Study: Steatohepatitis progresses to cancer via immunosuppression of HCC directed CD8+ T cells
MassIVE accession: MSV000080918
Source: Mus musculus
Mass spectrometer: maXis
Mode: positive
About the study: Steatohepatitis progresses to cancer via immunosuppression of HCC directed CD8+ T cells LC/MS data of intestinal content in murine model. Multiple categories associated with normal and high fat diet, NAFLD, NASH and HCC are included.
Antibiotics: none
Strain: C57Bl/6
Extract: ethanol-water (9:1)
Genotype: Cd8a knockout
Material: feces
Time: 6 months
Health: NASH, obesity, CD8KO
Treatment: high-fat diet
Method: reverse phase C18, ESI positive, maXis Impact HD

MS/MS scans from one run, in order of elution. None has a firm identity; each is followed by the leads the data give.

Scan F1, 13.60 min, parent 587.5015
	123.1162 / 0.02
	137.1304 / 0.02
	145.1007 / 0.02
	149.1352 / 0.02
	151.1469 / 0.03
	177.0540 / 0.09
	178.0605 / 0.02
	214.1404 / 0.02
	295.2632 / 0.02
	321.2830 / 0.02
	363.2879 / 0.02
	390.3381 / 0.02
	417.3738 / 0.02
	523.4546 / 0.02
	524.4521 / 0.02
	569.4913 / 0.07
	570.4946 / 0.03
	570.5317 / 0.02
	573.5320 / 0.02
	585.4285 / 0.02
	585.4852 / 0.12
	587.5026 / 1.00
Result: Ion formula probably C38H67O4+. A better scan would help confirm this.

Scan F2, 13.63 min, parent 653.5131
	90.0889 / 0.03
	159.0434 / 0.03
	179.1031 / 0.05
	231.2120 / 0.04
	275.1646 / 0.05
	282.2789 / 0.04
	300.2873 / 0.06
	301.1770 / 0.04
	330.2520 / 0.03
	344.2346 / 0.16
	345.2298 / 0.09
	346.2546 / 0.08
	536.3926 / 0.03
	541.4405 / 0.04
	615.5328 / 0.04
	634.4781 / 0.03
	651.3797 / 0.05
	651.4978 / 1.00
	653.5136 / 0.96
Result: Ion formula probably C40H70NaO5+. This ion alone may not settle the call.

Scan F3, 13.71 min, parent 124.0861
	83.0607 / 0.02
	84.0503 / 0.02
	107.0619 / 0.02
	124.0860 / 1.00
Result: Composition C6H10N3+; not identified further. A better scan would help confirm this.

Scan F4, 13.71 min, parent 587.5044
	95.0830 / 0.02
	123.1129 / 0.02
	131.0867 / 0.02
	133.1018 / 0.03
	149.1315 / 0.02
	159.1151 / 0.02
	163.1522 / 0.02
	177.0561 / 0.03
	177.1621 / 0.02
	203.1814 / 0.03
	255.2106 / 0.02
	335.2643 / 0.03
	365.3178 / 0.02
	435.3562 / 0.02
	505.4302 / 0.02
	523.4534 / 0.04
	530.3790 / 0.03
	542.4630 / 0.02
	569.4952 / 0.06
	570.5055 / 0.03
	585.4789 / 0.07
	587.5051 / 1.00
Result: Ion formula probably C38H67O4+. A better scan would help confirm this.

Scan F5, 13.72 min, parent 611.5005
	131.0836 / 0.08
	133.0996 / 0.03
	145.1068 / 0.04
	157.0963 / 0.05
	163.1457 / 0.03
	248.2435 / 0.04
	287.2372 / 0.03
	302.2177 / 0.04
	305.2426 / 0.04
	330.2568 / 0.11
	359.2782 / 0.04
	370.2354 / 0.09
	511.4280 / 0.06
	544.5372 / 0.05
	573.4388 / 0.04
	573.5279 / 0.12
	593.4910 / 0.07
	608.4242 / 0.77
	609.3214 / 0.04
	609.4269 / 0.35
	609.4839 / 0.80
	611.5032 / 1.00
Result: Ion formula probably C40H67O4+. A better scan would help confirm this.

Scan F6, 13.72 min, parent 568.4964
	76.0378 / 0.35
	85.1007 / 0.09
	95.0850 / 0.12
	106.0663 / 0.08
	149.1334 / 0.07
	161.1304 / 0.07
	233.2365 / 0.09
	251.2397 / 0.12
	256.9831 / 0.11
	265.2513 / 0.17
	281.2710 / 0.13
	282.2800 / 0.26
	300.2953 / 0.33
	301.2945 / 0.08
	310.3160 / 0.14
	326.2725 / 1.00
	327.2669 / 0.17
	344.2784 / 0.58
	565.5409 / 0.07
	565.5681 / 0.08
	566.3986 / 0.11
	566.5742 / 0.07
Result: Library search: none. No formula scored well. Low-mass fragments fit 95.0850 C7H11+, 85.1007 C6H13+.

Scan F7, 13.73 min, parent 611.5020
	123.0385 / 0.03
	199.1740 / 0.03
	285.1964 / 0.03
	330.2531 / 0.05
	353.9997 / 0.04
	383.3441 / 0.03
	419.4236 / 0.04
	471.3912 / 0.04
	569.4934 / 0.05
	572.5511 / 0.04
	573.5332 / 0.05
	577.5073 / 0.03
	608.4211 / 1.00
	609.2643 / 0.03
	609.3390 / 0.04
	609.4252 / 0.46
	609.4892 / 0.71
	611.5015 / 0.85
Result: Ion formula probably C40H67O4+. A better scan would help confirm this.

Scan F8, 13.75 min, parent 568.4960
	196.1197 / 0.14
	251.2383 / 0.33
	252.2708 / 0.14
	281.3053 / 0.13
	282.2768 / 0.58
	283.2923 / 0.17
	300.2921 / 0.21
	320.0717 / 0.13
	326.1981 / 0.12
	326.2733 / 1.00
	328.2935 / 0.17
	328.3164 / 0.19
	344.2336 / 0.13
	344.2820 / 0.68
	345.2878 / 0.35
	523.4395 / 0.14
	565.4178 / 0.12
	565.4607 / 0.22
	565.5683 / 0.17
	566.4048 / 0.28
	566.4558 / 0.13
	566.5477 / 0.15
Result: Ion formula probably C34H66NO5+.

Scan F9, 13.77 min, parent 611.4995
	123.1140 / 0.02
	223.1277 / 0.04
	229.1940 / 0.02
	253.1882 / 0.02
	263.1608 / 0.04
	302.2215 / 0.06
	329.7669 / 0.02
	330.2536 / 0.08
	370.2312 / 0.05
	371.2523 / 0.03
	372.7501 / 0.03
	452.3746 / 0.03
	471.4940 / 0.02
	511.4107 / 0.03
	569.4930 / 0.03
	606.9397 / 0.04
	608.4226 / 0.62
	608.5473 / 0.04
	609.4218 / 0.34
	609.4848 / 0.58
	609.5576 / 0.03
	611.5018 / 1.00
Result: Ion formula probably C40H67O4+. A better scan would help confirm this.

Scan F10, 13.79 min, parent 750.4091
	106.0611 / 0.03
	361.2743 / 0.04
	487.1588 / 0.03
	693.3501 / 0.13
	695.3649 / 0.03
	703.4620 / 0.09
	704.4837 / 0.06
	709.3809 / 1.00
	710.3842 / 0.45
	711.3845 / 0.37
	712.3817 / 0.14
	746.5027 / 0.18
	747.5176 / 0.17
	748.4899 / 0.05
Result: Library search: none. No formula scored well.

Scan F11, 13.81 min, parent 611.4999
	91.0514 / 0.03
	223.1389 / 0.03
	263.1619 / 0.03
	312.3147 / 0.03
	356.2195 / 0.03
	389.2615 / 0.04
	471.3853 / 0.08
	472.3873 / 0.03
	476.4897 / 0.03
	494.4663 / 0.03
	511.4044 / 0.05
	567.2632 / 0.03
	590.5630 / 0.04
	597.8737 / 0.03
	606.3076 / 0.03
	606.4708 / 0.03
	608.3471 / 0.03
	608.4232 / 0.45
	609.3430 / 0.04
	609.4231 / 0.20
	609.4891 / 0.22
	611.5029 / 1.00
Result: Ion formula probably C40H67O4+. A better scan would help confirm this.

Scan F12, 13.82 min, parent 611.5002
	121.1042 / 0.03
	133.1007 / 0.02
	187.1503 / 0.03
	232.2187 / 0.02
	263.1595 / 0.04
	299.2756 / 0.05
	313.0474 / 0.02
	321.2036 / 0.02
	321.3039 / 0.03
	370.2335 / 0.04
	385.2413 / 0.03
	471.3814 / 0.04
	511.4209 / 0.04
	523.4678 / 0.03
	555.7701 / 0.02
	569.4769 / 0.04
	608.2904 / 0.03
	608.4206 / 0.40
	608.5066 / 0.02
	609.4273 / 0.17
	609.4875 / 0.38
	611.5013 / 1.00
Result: Ion formula probably C40H67O4+. A better scan would help confirm this.

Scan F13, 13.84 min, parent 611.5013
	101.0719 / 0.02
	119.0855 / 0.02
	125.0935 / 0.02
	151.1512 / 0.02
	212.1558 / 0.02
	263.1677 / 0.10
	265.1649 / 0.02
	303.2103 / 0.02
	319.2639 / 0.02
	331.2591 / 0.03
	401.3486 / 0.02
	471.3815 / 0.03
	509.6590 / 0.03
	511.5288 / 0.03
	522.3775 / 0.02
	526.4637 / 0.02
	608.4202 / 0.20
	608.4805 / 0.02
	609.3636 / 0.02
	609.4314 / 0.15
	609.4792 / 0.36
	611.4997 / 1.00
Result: Ion formula probably C40H67O4+. A better scan would help confirm this.

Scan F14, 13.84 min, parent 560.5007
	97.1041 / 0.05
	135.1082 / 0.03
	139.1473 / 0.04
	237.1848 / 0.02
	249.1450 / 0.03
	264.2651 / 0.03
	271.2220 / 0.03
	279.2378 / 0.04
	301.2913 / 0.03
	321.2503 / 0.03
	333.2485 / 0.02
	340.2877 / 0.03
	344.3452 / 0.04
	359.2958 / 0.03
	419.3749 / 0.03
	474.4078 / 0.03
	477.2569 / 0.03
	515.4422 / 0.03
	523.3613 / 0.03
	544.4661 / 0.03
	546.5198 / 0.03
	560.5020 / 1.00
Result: Composition C36H66NO3+; not identified further. A better scan would help confirm this.

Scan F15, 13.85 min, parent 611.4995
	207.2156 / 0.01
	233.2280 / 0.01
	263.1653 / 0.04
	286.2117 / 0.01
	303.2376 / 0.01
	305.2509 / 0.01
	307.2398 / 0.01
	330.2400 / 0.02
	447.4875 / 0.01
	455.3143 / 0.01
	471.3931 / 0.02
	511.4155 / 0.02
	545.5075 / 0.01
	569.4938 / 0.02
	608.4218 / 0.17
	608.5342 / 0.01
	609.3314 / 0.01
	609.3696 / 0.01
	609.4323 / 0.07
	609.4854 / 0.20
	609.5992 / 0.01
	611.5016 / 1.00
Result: Ion formula probably C40H67O4+. A better scan would help confirm this.

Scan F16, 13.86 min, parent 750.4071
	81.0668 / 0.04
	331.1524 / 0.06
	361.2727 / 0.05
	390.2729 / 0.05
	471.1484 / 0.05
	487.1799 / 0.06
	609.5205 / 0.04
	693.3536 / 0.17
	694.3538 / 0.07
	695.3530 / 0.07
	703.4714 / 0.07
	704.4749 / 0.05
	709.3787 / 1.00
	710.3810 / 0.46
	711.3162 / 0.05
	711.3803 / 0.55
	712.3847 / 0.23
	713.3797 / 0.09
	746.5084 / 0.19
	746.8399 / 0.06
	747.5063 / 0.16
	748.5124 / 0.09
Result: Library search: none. Tentative formulas, best first: C39H60NO13+ (score 0.15, explains 62%).

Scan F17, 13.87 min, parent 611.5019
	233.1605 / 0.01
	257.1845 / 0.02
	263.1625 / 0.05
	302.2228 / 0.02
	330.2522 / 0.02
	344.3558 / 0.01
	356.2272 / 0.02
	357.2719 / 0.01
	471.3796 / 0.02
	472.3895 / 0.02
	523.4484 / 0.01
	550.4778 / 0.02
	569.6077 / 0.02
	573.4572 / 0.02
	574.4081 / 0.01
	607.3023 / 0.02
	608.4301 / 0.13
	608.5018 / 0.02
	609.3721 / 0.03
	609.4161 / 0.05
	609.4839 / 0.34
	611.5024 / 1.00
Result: Ion formula probably C40H67O4+. A better scan would help confirm this.

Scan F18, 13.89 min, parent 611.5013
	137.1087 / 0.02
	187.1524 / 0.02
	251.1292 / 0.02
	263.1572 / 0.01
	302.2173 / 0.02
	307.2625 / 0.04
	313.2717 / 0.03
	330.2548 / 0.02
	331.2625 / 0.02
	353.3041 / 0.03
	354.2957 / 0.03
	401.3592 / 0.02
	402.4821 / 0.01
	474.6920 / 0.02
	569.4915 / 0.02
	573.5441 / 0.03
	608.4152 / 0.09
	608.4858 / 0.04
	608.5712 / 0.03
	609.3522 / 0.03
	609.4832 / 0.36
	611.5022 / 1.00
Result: Ion formula probably C40H67O4+. A better scan would help confirm this.

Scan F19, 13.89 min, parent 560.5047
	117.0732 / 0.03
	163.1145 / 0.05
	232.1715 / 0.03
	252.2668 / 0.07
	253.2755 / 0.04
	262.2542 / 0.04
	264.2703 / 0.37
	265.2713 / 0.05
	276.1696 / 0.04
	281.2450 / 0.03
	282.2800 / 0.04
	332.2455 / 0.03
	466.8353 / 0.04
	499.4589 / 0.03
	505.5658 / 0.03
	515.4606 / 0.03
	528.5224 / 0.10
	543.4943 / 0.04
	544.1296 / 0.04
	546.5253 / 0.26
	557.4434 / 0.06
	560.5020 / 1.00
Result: Composition C36H66NO3+; not identified further.

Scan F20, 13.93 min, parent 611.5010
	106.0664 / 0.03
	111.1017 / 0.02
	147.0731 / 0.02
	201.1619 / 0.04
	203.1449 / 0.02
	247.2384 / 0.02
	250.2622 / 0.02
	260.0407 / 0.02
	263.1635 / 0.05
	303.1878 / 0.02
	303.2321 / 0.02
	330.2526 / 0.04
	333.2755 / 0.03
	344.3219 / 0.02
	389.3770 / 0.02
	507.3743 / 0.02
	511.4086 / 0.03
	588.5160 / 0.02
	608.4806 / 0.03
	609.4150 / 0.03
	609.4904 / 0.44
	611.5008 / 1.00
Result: Ion formula probably C40H67O4+. A better scan would help confirm this.

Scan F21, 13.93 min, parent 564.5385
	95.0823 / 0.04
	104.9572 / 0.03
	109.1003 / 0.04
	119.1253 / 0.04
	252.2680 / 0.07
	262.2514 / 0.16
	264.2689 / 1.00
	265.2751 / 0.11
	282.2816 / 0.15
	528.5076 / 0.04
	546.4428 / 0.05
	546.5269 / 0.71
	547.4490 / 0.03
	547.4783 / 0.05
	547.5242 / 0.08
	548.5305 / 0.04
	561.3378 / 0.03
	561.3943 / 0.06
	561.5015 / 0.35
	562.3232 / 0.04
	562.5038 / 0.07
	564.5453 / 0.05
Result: Composition C36H70NO3+; not identified further. A better scan would help confirm this.

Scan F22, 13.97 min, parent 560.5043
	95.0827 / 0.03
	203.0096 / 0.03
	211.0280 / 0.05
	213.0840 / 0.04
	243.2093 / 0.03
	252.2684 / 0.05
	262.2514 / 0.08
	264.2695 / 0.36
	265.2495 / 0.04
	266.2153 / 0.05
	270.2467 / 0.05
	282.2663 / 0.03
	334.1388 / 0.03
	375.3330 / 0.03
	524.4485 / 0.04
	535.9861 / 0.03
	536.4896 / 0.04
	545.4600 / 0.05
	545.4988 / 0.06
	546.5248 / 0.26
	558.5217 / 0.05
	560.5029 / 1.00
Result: Composition C36H66NO3+; not identified further.
